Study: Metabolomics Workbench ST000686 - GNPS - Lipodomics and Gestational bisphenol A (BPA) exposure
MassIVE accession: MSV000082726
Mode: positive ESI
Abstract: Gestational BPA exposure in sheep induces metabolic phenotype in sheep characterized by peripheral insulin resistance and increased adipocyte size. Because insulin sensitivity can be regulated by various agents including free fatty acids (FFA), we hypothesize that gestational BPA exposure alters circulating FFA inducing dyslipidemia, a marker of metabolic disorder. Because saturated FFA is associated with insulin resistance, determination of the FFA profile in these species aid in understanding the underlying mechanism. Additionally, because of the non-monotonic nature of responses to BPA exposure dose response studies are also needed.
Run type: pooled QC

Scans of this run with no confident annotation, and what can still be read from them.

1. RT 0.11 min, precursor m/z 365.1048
88.1124 1
128.9486 1
185.0401 6
199.0219 1 C6H8NaO6+
203.0511 16 C6H12NaO6+
244.9252 2
304.9650 1
306.9239 1
307.2651 1
365.1053 100 C12H22NaO11+ (precursor)
Result: Likely formula C12H22O11 ([M+Na]+, ion C12H22NaO11+). (p = 0.81)

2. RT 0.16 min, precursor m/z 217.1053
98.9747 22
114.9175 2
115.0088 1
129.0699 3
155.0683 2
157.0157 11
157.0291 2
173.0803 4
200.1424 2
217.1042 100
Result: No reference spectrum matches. No confident formula. Low-mass fragments fit 129.0699 C10H9+.

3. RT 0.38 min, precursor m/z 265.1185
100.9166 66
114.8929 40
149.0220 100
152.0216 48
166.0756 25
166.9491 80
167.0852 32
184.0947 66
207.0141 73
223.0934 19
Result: Ion formula C13H17N2O4+; adduct and structure open. A better scan would help confirm this. Some main peaks are unassigned, so the spectrum may be mixed.

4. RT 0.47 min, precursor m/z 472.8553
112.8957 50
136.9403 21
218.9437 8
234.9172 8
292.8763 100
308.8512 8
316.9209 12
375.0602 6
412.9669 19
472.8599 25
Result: Likely inorganic or metal-containing ion. (p = 0.80)

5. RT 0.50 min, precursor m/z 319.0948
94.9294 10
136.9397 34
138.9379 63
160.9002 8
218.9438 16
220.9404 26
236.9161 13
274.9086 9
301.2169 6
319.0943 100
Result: Ion formula C15H20KO5+; adduct and structure open. This ion alone may not settle the call. Some main peaks are unassigned, so the spectrum may be mixed.

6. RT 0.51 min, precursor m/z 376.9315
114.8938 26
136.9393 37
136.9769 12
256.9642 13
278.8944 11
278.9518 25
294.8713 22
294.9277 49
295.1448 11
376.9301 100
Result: Likely inorganic or metal-containing ion. (p = 0.80)

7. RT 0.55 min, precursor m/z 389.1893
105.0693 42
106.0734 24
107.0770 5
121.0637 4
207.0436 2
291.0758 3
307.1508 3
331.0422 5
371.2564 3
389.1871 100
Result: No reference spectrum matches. Candidate ion formulas, none certain: C21H29N2O3S+, score 0.18. Low-mass fragments fit 105.0693 C8H9+.

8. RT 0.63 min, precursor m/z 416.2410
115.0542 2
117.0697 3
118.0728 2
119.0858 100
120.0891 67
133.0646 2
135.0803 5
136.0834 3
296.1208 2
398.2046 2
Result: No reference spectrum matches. No confident formula. Low-mass fragments fit 135.0803 C9H11O+, 119.0858 C9H11+.
